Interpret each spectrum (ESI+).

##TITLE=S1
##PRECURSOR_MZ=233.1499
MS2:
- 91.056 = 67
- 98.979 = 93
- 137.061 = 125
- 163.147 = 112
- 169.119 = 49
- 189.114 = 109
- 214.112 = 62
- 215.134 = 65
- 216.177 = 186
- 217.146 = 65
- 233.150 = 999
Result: Best ion formula, uncertain: C10H21N2O4+. This scan alone may not settle the call. Retention 129 s.

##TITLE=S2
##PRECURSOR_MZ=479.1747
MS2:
- 97.027 = 89 [C5H5O2+]
- 106.051 = 68
- 115.041 = 156
- 133.051 = 162
- 153.064 = 70
- 167.077 = 96
- 170.055 = 81
- 176.052 = 78
- 178.067 = 155
- 182.053 = 75
- 184.075 = 82
- 185.080 = 999 [C9H13O4+]
- 186.081 = 84
- 187.053 = 83
- 194.059 = 369
- 197.082 = 275
- 209.080 = 643 [C11H13O4+]
- 210.086 = 70
- 227.091 = 763 [C11H15O5+]
- 228.097 = 125
- 235.104 = 92
- 239.095 = 92
- 251.091 = 193 [C13H15O5+]
- 263.095 = 310
- 263.138 = 70
- 270.110 = 75
- 279.146 = 77 [C12H23O7+]
- 281.103 = 424 [C14H17O6+ (loss of C6H14O7)]
- 282.103 = 153
- 284.167 = 79
- 293.107 = 92
- 298.076 = 84
- 299.115 = 171 [C14H19O7+ (loss of C6H12O6)]
- 317.131 = 172
- 317.172 = 70
- 477.140 = 100
Result: [M+H]+ of C20H30O13; a weak lead is Kelampayoside A, COc1cc(OC2OC(COC3OCC(O)(CO)C3O)C(O)C(O)C2O)cc(OC)c1OC or something close to it. This scan alone may not settle the call. Confidence 0.54. Retention 134 s.
Chance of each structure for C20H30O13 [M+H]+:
Kelampayoside A, COc1cc(OC2OC(COC3OCC(O)(CO)C3O)C(O)C(O)C2O)cc(OC)c1OC (7%)
COc1cc(OC2OC(COC3OCC(O)C(O)C3O)C(O)C(O)C2O)cc(OC)c1OC (5%)
other (88%)

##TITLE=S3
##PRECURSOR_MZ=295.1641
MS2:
- 85.105 = 217
- 91.054 = 124 [C7H7+]
- 95.064 = 115
- 103.038 = 156 [C4H7O3+ (loss of C11H16N2O)]
- 119.045 = 106 [C3H7N2O3+ (loss of C12H16O)]
- 136.075 = 999 [C8H10NO+ (loss of C7H13NO3)]
- 137.081 = 70
- 166.085 = 80 [C9H12NO2+ (loss of C6H11NO2)]
- 181.052 = 82
- 184.139 = 106
- 191.101 = 41
- 225.153 = 74
- 234.987 = 96
- 241.074 = 209
- 241.159 = 65
- 251.121 = 132
- 254.128 = 56
- 260.071 = 119
- 267.059 = 126
- 291.883 = 43
- 293.116 = 161
- 293.153 = 98
- 293.218 = 143
- 295.164 = 541 [precursor]
Result: [M+H]+ of C15H22N2O4; a weak lead is H-Tyr-Leu-OH, CC(C)CC(NC(=O)C(N)Cc1ccc(O)cc1)C(=O)O or something close to it. Confidence 0.53. Retention 129 s.

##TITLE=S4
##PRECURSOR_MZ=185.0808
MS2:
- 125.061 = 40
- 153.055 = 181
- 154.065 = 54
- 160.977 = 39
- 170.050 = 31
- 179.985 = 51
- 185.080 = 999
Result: [M+H]+ of C9H12O4; a weak lead is 3,4,5-Trimethoxyphenol, COc1cc(O)cc(OC)c1OC or something close to it. Retention 131 s.

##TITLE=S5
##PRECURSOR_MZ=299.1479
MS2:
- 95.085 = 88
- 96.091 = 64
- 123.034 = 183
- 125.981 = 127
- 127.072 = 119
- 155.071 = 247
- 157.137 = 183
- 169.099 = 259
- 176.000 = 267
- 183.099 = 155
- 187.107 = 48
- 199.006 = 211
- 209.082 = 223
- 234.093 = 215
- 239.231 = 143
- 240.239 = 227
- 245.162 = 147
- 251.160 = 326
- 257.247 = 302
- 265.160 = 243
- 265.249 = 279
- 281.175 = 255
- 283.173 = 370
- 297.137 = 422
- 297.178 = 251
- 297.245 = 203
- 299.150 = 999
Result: Best ion formula, uncertain: C15H23O6+. The call may need more than this one scan. Some main peaks are unassigned, so the spectrum may be mixed. Retention 124 s.

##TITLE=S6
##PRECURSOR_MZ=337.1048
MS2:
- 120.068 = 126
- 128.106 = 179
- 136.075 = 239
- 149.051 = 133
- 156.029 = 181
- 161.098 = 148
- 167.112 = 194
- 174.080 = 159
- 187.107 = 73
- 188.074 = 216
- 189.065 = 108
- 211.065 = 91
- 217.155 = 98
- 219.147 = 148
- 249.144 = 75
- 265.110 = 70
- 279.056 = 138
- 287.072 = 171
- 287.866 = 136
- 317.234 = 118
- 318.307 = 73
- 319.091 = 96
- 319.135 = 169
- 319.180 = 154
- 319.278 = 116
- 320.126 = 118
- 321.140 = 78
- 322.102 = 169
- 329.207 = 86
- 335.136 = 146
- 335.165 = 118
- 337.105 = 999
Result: Best ion formula, uncertain: C18H18NaO5+. This ion alone may not settle the call. Some main peaks are unassigned, so the spectrum may be mixed. Retention 126 s.

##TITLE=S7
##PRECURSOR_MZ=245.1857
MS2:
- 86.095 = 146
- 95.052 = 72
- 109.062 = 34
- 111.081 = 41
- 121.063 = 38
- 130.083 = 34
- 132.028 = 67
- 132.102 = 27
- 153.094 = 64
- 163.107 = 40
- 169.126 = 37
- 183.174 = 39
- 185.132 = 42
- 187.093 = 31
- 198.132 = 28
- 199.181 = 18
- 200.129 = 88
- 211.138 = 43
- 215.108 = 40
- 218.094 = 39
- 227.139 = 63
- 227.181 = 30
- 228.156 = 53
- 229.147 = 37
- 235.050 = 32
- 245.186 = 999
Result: Likely formula C12H24N2O3 ([M+H]+, ion C12H25N2O3+). Retention 124 s.

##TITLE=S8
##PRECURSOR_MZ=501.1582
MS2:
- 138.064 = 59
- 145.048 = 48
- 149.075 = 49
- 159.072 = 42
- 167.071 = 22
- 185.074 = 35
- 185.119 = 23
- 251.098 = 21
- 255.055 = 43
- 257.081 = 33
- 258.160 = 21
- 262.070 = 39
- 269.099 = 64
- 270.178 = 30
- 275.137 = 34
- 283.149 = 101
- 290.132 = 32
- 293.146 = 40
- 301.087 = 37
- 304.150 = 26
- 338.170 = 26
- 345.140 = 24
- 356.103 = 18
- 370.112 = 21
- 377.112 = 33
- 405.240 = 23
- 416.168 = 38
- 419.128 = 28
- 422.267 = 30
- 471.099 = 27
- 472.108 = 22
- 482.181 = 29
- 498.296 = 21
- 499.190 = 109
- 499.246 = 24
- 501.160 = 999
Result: Best ion formula, uncertain: C20H30NaO13+. This scan alone may not settle the call. Retention 132 s.

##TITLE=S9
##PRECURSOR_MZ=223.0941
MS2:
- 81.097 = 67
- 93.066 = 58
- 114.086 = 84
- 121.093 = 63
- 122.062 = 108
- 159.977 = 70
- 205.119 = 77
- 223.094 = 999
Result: Best ion formula, uncertain: C10H16NaO4+. This scan alone may not settle the call. Retention 118 s.

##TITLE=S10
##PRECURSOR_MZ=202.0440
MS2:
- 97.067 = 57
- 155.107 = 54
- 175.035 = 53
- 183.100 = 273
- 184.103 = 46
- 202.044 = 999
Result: Best ion formula, uncertain: C10H8N3S+. This scan alone may not settle the call. Retention 122 s.

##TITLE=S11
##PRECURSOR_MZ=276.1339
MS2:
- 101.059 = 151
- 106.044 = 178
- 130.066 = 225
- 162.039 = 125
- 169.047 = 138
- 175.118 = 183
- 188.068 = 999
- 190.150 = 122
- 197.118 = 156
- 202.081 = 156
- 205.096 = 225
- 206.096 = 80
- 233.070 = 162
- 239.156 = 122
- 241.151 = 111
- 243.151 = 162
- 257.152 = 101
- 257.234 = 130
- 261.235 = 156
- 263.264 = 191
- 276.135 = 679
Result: Best ion formula, uncertain: C14H18N3O3+. Some main peaks are unassigned, so the spectrum may be mixed. Retention 120 s.

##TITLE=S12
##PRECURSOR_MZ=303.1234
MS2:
- 101.056 = 47
- 107.067 = 43
- 114.056 = 43
- 123.071 = 35
- 125.093 = 44
- 135.084 = 54
- 137.059 = 999 [C8H9O2+ (loss of C9H10O3)]
- 138.058 = 92
- 143.119 = 75
- 153.089 = 55
- 159.092 = 50
- 162.025 = 40
- 162.075 = 43
- 170.065 = 42
- 171.111 = 40
- 178.111 = 46
- 181.065 = 69 [C13H9O+ (loss of C4H10O4)]
- 185.131 = 59 [C14H17+ (loss of C3H2O5)]
- 186.130 = 54
- 188.078 = 32
- 201.091 = 34
- 211.094 = 30
- 241.087 = 90 [C15H13O3+ (loss of C2H6O2)]
- 243.058 = 35
- 243.139 = 63
- 244.102 = 29
- 257.144 = 39
- 260.103 = 40
- 273.089 = 29
- 273.115 = 172
- 284.168 = 30
- 285.110 = 106 [C17H17O4+ (loss of H2O)]
- 286.160 = 39
- 287.141 = 81
- 293.037 = 37
- 301.162 = 39
Result: Best ion formula, uncertain: C17H19O5+. Confidence 0.60. Retention 130 s.

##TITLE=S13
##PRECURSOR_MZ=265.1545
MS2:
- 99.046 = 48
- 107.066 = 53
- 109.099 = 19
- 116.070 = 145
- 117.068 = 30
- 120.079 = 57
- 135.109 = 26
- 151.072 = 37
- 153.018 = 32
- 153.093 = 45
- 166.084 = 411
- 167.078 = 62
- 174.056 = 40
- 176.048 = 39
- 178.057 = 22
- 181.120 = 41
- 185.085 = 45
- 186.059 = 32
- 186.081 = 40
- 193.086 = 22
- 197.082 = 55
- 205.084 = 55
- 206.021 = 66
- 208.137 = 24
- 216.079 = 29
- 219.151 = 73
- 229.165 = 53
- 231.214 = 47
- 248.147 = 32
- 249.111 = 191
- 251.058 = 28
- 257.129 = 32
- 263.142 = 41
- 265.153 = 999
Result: Best ion formula, uncertain: C14H21N2O3+. Retention 130 s.

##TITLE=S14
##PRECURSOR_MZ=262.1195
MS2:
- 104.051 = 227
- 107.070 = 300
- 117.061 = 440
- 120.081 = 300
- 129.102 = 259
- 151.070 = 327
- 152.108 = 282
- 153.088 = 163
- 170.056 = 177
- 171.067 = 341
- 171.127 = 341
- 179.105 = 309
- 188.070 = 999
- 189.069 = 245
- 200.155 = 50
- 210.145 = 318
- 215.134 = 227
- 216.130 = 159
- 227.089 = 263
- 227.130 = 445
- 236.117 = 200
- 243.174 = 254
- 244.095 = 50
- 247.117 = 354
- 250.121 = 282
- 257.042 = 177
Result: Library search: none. No confident formula. By mass alone: 120.081 C8H10N+, 107.070 C4H11O3+. Commonly read as 120.081 (phenylalanine immonium), though other structures fit. Retention 118 s.

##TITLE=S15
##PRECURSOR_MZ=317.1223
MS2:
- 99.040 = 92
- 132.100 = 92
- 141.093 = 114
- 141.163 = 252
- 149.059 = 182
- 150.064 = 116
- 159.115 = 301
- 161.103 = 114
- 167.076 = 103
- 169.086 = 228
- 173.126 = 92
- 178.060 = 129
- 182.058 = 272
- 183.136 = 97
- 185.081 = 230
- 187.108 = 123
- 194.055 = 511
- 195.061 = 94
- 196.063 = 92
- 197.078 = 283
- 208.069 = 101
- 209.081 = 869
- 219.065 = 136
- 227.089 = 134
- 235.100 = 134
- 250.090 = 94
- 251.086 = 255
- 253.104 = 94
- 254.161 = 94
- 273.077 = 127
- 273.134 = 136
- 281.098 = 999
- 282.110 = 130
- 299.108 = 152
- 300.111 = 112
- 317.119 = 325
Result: Best ion formula, uncertain: C14H21O8+. Retention 132 s.

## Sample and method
Organism: Homo sapiens
Instrument: maXis
Preparation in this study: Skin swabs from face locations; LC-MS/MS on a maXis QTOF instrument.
This injection: treatment: Colgate facial cleanser; time: day 1, 24 hours after first use; material: facial skin swab
Dataset: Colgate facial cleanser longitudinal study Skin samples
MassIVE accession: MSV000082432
